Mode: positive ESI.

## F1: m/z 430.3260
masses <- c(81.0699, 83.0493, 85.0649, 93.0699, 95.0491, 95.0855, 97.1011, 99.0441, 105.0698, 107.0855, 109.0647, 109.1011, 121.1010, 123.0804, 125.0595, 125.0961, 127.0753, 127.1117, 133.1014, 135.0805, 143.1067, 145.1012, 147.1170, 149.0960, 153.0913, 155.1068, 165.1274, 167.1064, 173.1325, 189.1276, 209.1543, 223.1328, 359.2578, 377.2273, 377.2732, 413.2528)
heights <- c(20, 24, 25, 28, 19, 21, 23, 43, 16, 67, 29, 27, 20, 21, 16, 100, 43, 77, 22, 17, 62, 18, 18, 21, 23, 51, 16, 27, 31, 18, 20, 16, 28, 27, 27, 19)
By mass alone: 173.1325 C13H17+, 165.1274 C11H17O+, 155.1068 C9H15O2+, 153.0913 C9H13O2+, 149.0960 C10H13O+, 147.1170 C11H15+, 145.1012 C11H13+, 143.1067 C8H15O2+, 127.1117 C8H15O+, 127.0753 C7H11O2+, 125.0595 C7H9O2+, 109.1011 C8H13+, 109.0647 C7H9O+, 107.0855 C8H11+, 105.0698 C8H9+, 99.0441 C5H7O2+, 97.1011 C7H13+, 95.0855 C7H11+, 95.0491 C6H7O+, 93.0699 C7H9+, 85.0649 C5H9O+, 83.0493 C5H7O+, 81.0699 C6H9+. No formula scored well. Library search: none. RT 4.1 min.

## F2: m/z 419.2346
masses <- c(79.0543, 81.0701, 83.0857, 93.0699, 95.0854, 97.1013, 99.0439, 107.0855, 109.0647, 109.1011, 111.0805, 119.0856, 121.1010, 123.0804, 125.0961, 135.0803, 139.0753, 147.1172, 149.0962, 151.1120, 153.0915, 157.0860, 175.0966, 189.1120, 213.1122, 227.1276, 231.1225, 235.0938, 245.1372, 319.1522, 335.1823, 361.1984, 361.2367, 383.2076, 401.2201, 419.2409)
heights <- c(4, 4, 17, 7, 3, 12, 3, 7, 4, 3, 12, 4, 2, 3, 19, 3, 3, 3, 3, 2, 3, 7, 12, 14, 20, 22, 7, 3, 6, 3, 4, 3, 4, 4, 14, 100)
By mass alone: 157.0860 C8H13O3+, 153.0915 C9H13O2+, 151.1120 C10H15O+, 149.0962 C10H13O+, 147.1172 C11H15+, 119.0856 C9H11+, 111.0805 C7H11O+, 109.1011 C8H13+, 109.0647 C7H9O+, 107.0855 C8H11+, 99.0439 C5H7O2+, 97.1013 C7H13+, 95.0854 C7H11+, 93.0699 C7H9+, 83.0857 C6H11+, 81.0701 C6H9+, 79.0543 C6H7+. Ranked ion formulas (unconfirmed): C24H36O4P+ (78% of fragment height). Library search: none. RT 4.1 min.

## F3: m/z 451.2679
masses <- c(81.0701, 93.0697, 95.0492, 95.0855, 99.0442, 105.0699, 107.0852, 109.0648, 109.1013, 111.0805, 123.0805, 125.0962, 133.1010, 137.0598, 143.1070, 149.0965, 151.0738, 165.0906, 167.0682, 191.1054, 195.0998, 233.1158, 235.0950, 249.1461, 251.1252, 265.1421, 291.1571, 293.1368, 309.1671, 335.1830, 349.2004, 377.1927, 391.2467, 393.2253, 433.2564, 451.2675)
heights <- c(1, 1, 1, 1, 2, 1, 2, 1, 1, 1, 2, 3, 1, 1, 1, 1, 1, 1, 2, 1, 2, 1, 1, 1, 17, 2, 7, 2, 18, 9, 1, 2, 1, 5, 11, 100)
Precursor loses H2O to 433.2564. By mass alone: 149.0965 C10H13O+, 143.1070 C8H15O2+, 111.0805 C7H11O+, 109.1013 C8H13+, 109.0648 C7H9O+, 107.0852 C8H11+, 105.0699 C8H9+, 99.0442 C5H7O2+, 95.0855 C7H11+, 95.0492 C6H7O+, 93.0697 C7H9+, 81.0701 C6H9+. Ranked ion formulas (unconfirmed): C23H40NaO7+ (100% of fragment height). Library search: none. RT 4.1 min.

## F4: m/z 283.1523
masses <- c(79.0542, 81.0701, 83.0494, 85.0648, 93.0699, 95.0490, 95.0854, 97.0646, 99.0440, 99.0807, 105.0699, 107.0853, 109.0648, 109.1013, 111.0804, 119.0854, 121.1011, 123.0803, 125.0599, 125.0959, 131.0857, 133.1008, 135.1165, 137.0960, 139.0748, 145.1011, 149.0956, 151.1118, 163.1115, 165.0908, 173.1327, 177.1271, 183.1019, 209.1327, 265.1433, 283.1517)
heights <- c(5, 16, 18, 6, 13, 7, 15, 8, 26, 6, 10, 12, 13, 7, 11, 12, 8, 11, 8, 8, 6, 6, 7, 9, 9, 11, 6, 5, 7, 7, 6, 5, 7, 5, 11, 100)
assignment <- c("C6H7+", "C6H9+", "C5H7O+", "C5H9O+", "C7H9+", "C6H7O+", "C7H11+", "C6H9O+", "C5H7O2+", "C6H11O+", "C8H9+", "C8H11+", "C7H9O+", "C8H13+", "C7H11O+", "C9H11+", NA, NA, "C7H9O2+", NA, "C10H11+", NA, "C10H15+", "C9H13O+", "C8H11O2+", "C11H13+", "C10H13O+", "C10H15O+", "C11H15O+", "C10H13O2+", NA, "C12H17O+", "C10H15O3+", NA, NA, "precursor")
Best ion formula, uncertain: C13H24NaO5+. This ion alone may not settle the call. RT 4.1 min.

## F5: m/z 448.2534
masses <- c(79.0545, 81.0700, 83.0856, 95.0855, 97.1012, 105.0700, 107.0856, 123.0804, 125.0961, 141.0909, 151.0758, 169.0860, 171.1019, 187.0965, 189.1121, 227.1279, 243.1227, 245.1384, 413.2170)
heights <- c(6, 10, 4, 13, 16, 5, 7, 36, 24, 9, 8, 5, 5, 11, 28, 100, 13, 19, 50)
assignment <- c("C6H7+", "C6H9+", "C6H11+", "C7H11+", "C7H13+", "C8H9+", "C8H11+", NA, NA, "C8H13O2+", "C9H11O2+", "C9H13O3+", "C9H15O3+", "C9H15O4+", "C9H17O4+", "C12H19O4+", "C12H19O5+", "C12H21O5+", "C21H33O8+ (H2O + NH3 lost)")
Best ion formula, uncertain: C21H38NO9+. RT 4.1 min.

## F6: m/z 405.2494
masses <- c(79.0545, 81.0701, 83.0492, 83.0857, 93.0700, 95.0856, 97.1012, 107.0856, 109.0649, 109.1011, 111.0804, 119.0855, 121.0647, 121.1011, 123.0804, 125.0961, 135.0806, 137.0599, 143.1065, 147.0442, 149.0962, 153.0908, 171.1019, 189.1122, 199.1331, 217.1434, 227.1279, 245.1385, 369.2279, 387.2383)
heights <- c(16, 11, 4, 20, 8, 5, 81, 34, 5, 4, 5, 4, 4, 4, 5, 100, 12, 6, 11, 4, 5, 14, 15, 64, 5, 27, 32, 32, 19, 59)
assignment <- c("C6H7+", "C6H9+", "C5H7O+", "C6H11+", "C7H9+", "C7H11+", "C7H13+", "C8H11+", "C7H9O+", "C8H13+", "C7H11O+", "C9H11+", "C8H9O+", NA, NA, NA, NA, "C8H9O2+", "C8H15O2+", "C9H7O2+", "C10H13O+", "C9H13O2+", "C9H15O3+", "C9H17O4+", "C11H19O3+", "C11H21O4+", "C12H19O4+", "C12H21O5+", "C20H33O6+ (2 H2O lost)", "C20H35O7+ (H2O lost)")
Best ion formula, uncertain: C20H37O8+. RT 4.2 min.

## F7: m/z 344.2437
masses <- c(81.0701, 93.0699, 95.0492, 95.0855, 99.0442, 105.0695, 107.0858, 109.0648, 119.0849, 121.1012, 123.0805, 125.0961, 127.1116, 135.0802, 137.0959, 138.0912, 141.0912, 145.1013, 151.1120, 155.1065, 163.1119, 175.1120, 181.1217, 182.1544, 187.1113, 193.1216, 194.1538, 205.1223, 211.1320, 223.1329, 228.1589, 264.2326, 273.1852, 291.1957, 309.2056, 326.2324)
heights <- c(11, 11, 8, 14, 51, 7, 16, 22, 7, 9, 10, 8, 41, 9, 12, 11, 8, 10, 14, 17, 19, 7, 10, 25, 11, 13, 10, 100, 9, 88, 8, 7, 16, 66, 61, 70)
assignment <- c("C6H9+", "C7H9+", "C6H7O+", "C7H11+", "C5H7O2+", "C8H9+", "C8H11+", "C7H9O+", "C9H11+", NA, NA, NA, "C8H15O+", NA, "C9H13O+", NA, "C8H13O2+", "C11H13+", "C10H15O+", "C9H15O2+", "C11H15O+", "C12H15O+", "C11H17O2+", "C11H20NO+", "C13H15O+", NA, "C12H20NO+", NA, "C12H19O3+", NA, "C12H22NO3+", "C17H30NO+ (CH4O4 lost)", "C18H25O2+ (H9NO3 lost)", "C18H27O3+ (2 H2O + NH3 lost)", "C18H29O4+ (H2O + NH3 lost)", "C18H32NO4+ (H2O lost)")
Best ion formula, uncertain: C18H34NO5+. RT 4.1 min.

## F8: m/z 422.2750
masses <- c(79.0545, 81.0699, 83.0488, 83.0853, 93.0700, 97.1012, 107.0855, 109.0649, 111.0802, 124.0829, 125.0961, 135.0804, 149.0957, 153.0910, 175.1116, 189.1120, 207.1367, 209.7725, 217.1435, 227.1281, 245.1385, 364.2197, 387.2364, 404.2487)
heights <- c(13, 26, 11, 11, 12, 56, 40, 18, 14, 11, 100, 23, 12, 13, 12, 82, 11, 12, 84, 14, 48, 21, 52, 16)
Ranked ion formulas (unconfirmed): C20H40NO8+ (89% of fragment height). If C20H40NO8+: main product ions: 387.2364 C20H35O7+, 245.1385 C12H21O5+, 227.1281 C12H19O4+, 217.1435 C11H21O4+, 189.1120 C9H17O4+, 175.1116 C12H15O+, 153.0910 C9H13O2+, 149.0957 C10H13O+, 111.0802 C7H11O+, 109.0649 C7H9O+, 107.0855 C8H11+, 97.1012 C7H13+, 93.0700 C7H9+, 83.0853 C6H11+, 83.0488 C5H7O+, 81.0699 C6H9+, 79.0545 C6H7+. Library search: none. RT 4.1 min.

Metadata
MS platform: Q Exactive
Study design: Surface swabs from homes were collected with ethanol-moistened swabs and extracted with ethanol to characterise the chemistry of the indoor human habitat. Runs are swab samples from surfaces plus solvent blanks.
Run type: blank
Project: Homechem LCMS data
Accession: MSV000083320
